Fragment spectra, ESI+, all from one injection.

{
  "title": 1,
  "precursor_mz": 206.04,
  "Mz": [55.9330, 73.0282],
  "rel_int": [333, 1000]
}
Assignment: Reads as inorganic or metal-containing ion. This scan alone may not settle the call. Observed at 7.9 min.

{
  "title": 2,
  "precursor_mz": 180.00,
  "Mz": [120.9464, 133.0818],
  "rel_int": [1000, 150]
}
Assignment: Reads as inorganic or metal-containing ion. This scan alone may not settle the call. Observed at 7.9 min.

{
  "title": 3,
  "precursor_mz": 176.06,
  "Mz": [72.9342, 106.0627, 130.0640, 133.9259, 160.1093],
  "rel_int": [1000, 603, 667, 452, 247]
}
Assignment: Reads as inorganic or metal-containing ion. This scan alone may not settle the call. Observed at 7.9 min.

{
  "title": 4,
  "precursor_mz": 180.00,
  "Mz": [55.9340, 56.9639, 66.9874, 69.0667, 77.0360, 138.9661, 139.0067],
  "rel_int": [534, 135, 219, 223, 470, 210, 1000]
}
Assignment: Reads as inorganic or metal-containing ion. This scan alone may not settle the call. Observed at 8.0 min.

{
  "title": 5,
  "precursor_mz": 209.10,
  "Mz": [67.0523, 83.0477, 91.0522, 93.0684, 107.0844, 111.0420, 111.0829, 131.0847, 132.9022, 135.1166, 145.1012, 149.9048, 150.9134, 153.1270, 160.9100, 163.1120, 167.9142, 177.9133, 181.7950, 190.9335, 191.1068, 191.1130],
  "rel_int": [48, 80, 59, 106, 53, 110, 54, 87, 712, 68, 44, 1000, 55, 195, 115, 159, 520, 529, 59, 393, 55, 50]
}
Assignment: Reads as inorganic or metal-containing ion. Observed at 8.0 min.

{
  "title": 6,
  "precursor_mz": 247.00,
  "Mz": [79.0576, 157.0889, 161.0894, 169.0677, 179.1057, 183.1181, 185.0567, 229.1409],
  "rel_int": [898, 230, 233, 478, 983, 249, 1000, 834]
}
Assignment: Reads as inorganic or metal-containing ion. This scan alone may not settle the call. Observed at 8.0 min.

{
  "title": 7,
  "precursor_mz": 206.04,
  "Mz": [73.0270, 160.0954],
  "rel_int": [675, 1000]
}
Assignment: Reads as inorganic or metal-containing ion. This scan alone may not settle the call. Observed at 8.0 min.

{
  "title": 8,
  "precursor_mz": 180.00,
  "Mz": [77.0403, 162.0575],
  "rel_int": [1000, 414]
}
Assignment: Reads as inorganic or metal-containing ion. This scan alone may not settle the call. Observed at 8.1 min.

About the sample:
Organism or sample type: Mus musculus
Mass spectrometer: ABI Sciex 5600 TripleTOF
Treatment: none (chow diet)
Material: serum
Genotype: Ahr heterozygous (Ahr+/-)
This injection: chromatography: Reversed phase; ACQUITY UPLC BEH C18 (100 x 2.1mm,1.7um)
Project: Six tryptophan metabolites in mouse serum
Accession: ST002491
